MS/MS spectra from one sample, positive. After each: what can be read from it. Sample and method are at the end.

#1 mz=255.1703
255.1705:34 C13H23N2O3+ (precursor)|227.1754:8 C12H23N2O2+|227.1082:5|213.1598:100 C11H21N2O2+|213.0915:4|209.1349:8
209.0960:6|199.1116:4|196.1334:28 C11H18NO2+|191.1069:4 C12H15O2+|181.1015:4|142.1227:14 C8H16NO+
135.0803:6 C9H11O+|128.1073:46 C7H14NO+|126.0551:9 C6H8NO2+|125.0599:4 C7H9O2+|114.0552:38 C5H8NO2+|100.1125:14 C6H14N+
86.0605:6 C4H8NO+|83.0861:55 C6H11+|58.0294:6 C2H4NO+|55.0549:18 C4H7+
Call: Ion formula probably C13H23N2O3+. Retention time: 4.0 min.
Chance of each structure for C13H22N2O3 [M+H]+: N-[6-(3-methyl-2,5-dioxopyrrolidin-1-yl)hexyl]acetamide, CC(=O)NCCCCCCN1C(=O)CC(C)C1=O 0.16; other 0.84

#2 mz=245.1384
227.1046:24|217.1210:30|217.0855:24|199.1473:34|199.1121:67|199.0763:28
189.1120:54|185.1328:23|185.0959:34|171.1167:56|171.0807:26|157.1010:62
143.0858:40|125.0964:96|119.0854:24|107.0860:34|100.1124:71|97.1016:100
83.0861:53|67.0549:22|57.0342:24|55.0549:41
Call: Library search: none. No formula scored well. Losses from the precursor: C6H10O5 to 83.0861. Fragments with one fitting formula: 125.0964 C8H13O+, 107.0860 C8H11+, 100.1124 C6H14N+, 97.1016 C7H13+, 83.0861 C6H11+, 67.0549 C5H7+. Retention time: 4.3 min.

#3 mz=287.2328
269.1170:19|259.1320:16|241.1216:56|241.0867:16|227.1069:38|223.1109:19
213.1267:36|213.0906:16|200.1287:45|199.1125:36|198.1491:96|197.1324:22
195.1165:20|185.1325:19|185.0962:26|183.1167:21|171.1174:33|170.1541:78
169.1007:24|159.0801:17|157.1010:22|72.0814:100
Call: Likely formula C15H30N2O3 ([M+H]+, ion C15H31N2O3+). Some main peaks are unassigned, so the spectrum may be mixed. Retention time: 4.5 min.

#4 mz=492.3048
492.3048:100 C24H43N3NaO6+ (precursor)|364.2571:14|350.0685:1|311.1294:1|309.8318:1|303.3291:2
217.8488:7|201.1272:1 C14H17O+|171.0803:2 C12H11O+|151.0389:1 C8H7O3+|133.1028:1|123.0729:2
93.0701:1 C7H9+|74.0970:28 C4H12N+|57.0705:4 C4H9+
Call: Likely formula C24H43N3O6 ([M+Na]+, ion C24H43N3NaO6+). This ion alone may not settle the call. Retention time: 4.5 min.

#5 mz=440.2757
440.2766:7 C22H38N3O6+ (precursor)|387.1440:4|377.1589:3|363.1415:3|359.1501:4|309.1804:22
295.1348:3|281.1862:4 C15H25N2O3+|242.1381:3|214.1448:3|203.1064:3|199.1449:7 C10H19N2O2+
199.1119:3|182.1179:27 C10H16NO2+|114.0917:63 C6H12NO+|111.0443:3|100.0398:25 C4H6NO2+|96.0814:4 C6H10N+
83.0861:10 C6H11+|83.0497:3|74.0971:100 C4H12N+|57.0706:9 C4H9+
Call: Ion formula probably C22H38N3O6+. This ion alone may not settle the call. Retention time: 4.6 min.

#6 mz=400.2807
372.2872:5 C19H38N3O4+|256.1542:23|255.1700:37|228.1594:9 C12H22NO3+|227.1758:8 C12H23N2O2+|224.1286:25 C12H18NO3+
217.1936:13|206.1176:18 C12H16NO2+|178.1232:6 C11H16NO+|146.1179:5 C7H16NO2+|145.1339:9 C7H17N2O+|129.0910:19 C7H13O2+
128.1072:73 C7H14NO+|114.0917:46 C6H12NO+|100.1127:8 C6H14N+|97.0652:7 C6H9O+|96.0811:28 C6H10N+|83.0862:36 C6H11+
74.0970:100 C4H12N+|69.0706:13 C5H9+|57.0707:8 C4H9+|55.0549:5 C4H7+
Call: Ion formula probably C20H38N3O5+. Retention time: 4.8 min.

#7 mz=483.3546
354.2407:13 C18H32N3O4+|337.2118:26|336.2270:9|244.2020:7 C12H26N3O2+|240.1600:13 C13H22NO3+|228.1608:10 C12H22NO3+
227.1755:17 C12H23N2O2+|210.1491:100 C12H20NO2+|209.1658:13 C12H21N2O+|208.1330:9 C12H18NO2+|182.1542:31 C11H20NO+|140.0712:7 C7H10NO2+
135.0805:5 C9H11O+|128.0708:22 C6H10NO2+|121.0653:5 C8H9O+|119.0856:5 C9H11+|111.0446:16 C6H7O2+|100.1126:23 C6H14N+
100.0764:6 C5H10NO+|98.0970:60 C6H12N+|81.0704:11 C6H9+|74.0972:31 C4H12N+
Call: Likely formula C25H46N4O5 ([M+H]+, ion C25H47N4O5+). Retention time: 4.8 min.

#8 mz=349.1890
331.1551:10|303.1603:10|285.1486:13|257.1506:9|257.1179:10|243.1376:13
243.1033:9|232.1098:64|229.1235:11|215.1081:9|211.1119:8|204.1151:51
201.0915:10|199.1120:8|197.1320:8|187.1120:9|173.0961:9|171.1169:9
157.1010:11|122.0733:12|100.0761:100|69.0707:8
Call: Reads as calcium adduct ion (CaC13H31N3O5+). Retention time: 5.0 min.

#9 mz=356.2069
326.2810:8|248.2010:8 C16H26NO+|227.1757:9|210.1492:52 C12H20NO2+|209.1652:16|199.1807:11
182.1539:32 C11H20NO+|175.1122:10 C12H15O+|155.1124:9|147.1169:62 C11H15+|141.1148:28|128.0711:16 C6H10NO2+
114.0916:100 C6H12NO+|111.0442:15 C6H7O2+|110.0604:11 C6H8NO+|100.1126:48 C6H14N+|91.0549:8 C7H7+|83.0861:8 C6H11+
81.0705:9 C6H9+|74.0971:57 C4H12N+|67.0550:10 C5H7+|57.0706:8 C4H9+
Call: Ion formula probably C18H30NO6+. Retention time: 5.0 min.

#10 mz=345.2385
327.2272:32|299.1636:29|299.1273:23|281.1531:20|253.1223:20|240.1233:83
239.1435:19|239.1066:21|225.1274:20|214.1433:23|211.1127:26|198.1491:56 C11H20NO2+
196.1336:54 C11H18NO2+|186.1490:32 C10H20NO2+|183.1173:20 C14H15+|170.1543:53 C10H20NO+|157.1014:21 C12H13+|114.0917:100 C6H12NO+
99.0444:19 C5H7O2+|88.1126:50 C5H14N+|83.0498:26 C5H7O+|71.0862:22 C5H11+
Call: Ion formula probably C17H33N2O5+. Retention time: 5.0 min.

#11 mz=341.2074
309.1810:51 C16H25N2O4+|281.1861:35 C15H25N2O3+|265.1918:4|253.1222:3|217.1915:6 C11H25N2O2+|199.1443:42 C10H19N2O2+
182.1178:96 C10H16NO2+|159.0806:3|145.1013:3|143.0705:3|133.1009:3|129.0547:3
115.0759:5 C6H11O2+|111.0444:15 C6H7O2+|107.0859:3|100.0398:100 C4H6NO2+|98.0969:4 C6H12N+|97.0652:3
83.0862:37 C6H11+|83.0499:6 C5H7O+|74.0970:4|55.0550:9 C4H7+
Call: Likely formula C17H28N2O5 ([M+H]+, ion C17H29N2O5+). Retention time: 5.1 min.

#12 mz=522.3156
522.3160:68 C25H45N3NaO7+ (precursor)|417.8681:4|394.2704:9|331.0481:4|303.3439:4|303.3120:5
217.8734:22|215.1810:3|189.8196:4|163.0781:3|91.0025:4|74.0971:100 C4H12N+
58.0337:4|57.0706:10 C4H9+
Call: Ion formula probably C25H45N3NaO7+. This ion alone may not settle the call. Retention time: 5.3 min.

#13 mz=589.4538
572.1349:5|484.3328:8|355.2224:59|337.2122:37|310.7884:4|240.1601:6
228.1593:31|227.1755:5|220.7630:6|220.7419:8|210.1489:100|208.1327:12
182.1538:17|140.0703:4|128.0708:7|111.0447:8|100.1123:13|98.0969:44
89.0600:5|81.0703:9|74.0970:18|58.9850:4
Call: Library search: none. No formula scored well. Fragments with one fitting formula: 128.0708 C6H10NO2+, 111.0447 C6H7O2+, 100.1123 C6H14N+, 98.0969 C6H12N+, 81.0703 C6H9+, 74.0970 C4H12N+. Retention time: 5.3 min.

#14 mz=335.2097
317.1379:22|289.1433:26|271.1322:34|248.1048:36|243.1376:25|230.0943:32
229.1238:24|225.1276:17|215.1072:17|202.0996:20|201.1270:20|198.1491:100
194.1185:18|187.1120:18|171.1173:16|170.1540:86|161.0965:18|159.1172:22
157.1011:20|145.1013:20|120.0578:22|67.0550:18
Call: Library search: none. No formula scored well. Fragments with one fitting formula: 171.1173 C13H15+, 159.1172 C12H15+, 145.1013 C11H13+. Retention time: 5.5 min.

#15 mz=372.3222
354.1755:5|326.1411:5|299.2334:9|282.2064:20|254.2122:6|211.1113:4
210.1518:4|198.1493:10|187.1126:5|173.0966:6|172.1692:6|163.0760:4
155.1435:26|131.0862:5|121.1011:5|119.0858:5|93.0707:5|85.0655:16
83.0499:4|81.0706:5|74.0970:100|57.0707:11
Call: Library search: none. Ranked ion formulas (unconfirmed): C20H42N3O3+, score 0.51. The first would be C20H41N3O3 as [M+H]+. Assuming C20H42N3O3+: peaks explained: 299.2334 C16H31N2O3+, 254.2122 C15H28NO2+, 198.1493 C11H20NO2+, 187.1126 C13H15O+, 173.0966 C12H13O+, 172.1692 C10H22NO+, 163.0760 C10H11O2+, 155.1435 C10H19O+, 131.0862 C10H11+, 121.1011 C9H13+, 119.0858 C9H11+, 93.0707 C7H9+, 85.0655 C5H9O+, 83.0499 C5H7O+, 81.0706 C6H9+, 74.0970 C4H12N+, 57.0707 C4H9+. Retention time: 5.6 min.

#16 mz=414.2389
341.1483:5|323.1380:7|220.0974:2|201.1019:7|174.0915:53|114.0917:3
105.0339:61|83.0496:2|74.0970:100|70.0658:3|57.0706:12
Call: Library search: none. Ranked ion formulas (unconfirmed): C23H32N3O4+, score 0.75. The first would be C23H31N3O4 as [M+H]+. Assuming C23H32N3O4+: fragments: 174.0915 C11H12NO+, 105.0339 C7H5O+, 74.0970 C4H12N+, 57.0706 C4H9+. Retention time: 5.7 min.

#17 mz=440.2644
422.3003:3|404.2908:3|312.2638:7|296.2223:7 C17H30NO3+|295.2367:6|294.2541:6
278.2122:12 C17H28NO2+|250.2159:3|210.1488:7 C12H20NO2+|196.1329:2|182.1547:4|168.1749:12 C11H22N+
128.0708:3|111.0444:3|100.1123:6 C6H14N+|83.0858:2|74.0971:100 C4H12N+|57.0705:10 C4H9+
Call: Ion formula probably C23H38NO7+. Retention time: 5.9 min.
Chance of each structure for C23H37NO7 [M+H]+: CC(C)CNC(=O)CCC(=O)OC1OC2OC3(C)CCC4C(C)CCC(C1C)C24OO3 0.19; other 0.81

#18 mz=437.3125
437.3089:12 C23H41N4O4+ (precursor)|350.2063:18|253.1228:11|240.1707:11 C12H22N3O2+|223.1442:79 C12H19N2O2+|198.1488:100 C11H20NO2+
187.1115:11|173.0962:12 C12H13O+|171.1163:11|170.1540:63 C10H20NO+|161.0961:10 C11H13O+|153.0662:13 C7H9N2O2+
147.0804:11 C10H11O+|142.0497:13 C6H8NO3+|141.0654:11 C6H9N2O2+|111.0555:16 C5H7N2O+|95.0857:12 C7H11+|88.1124:19 C5H14N+
83.0495:14 C5H7O+|75.1003:14|74.0970:85 C4H12N+|57.0705:10 C4H9+
Call: Ion formula probably C23H41N4O4+. The call may need more than this one scan. Retention time: 5.9 min.

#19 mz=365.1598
365.1554:18|347.1860:14|319.1544:23 C18H23O5+|301.1437:18 C18H21O4+|273.1493:17 C17H21O3+|242.1390:15
241.1226:17 C16H17O2+|234.1067:81|210.1132:14|206.1121:82|199.1124:15 C14H15O+|192.1022:32
185.1332:15 C14H17+|173.0967:15 C12H13O+|157.1017:15 C12H13+|124.0705:15|119.0860:16 C9H11+|115.0759:26 C6H11O2+
107.0862:17 C8H11+|100.0761:100|74.0972:18|69.0706:23 C5H9+
Call: Ion formula probably C19H25O7+. Retention time: 6.1 min.

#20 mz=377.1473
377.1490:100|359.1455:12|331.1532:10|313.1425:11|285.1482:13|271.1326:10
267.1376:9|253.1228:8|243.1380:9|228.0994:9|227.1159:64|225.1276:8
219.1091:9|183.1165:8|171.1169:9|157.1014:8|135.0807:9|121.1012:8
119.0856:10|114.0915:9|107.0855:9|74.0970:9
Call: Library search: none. No formula scored well. Fragments with one fitting formula: 157.1014 C12H13+, 135.0807 C9H11O+, 121.1012 C9H13+, 119.0856 C9H11+, 114.0915 C6H12NO+, 107.0855 C8H11+, 74.0970 C4H12N+. Retention time: 6.1 min.

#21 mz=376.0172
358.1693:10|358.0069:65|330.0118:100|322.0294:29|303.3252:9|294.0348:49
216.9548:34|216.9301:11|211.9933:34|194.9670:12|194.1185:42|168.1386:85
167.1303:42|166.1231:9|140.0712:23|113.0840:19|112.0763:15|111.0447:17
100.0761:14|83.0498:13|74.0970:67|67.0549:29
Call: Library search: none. No formula scored well. Losses from the precursor: H2O to 358.0069, CH2O2 to 330.0118. Fragments with one fitting formula: 168.1386 C10H18NO+, 166.1231 C10H16NO+, 140.0712 C7H10NO2+, 112.0763 C6H10NO+, 111.0447 C6H7O2+, 100.0761 C5H10NO+, 83.0498 C5H7O+, 74.0970 C4H12N+, 67.0549 C5H7+. Retention time: 6.1 min.

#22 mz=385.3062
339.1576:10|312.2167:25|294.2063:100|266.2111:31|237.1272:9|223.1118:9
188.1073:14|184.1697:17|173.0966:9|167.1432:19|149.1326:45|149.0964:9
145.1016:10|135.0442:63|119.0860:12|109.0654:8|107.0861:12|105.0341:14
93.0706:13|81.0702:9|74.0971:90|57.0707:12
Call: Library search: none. No formula scored well. Fragments with one fitting formula: 167.1432 C11H19O+, 149.1326 C11H17+, 149.0964 C10H13O+, 145.1016 C11H13+, 119.0860 C9H11+, 109.0654 C7H9O+, 107.0861 C8H11+, 93.0706 C7H9+, 81.0702 C6H9+, 74.0971 C4H12N+. Retention time: 6.2 min.

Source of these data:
Source given for the study: environmental samples
MS platform: Q Exactive HF
Preparation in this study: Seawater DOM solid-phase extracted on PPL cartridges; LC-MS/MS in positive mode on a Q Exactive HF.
Extract: PPL solid-phase extraction
Method: LC-MS/MS positive mode, Q Exactive HF
Setting: incubation experiment E1
Material: seawater dissolved organic matter
Study: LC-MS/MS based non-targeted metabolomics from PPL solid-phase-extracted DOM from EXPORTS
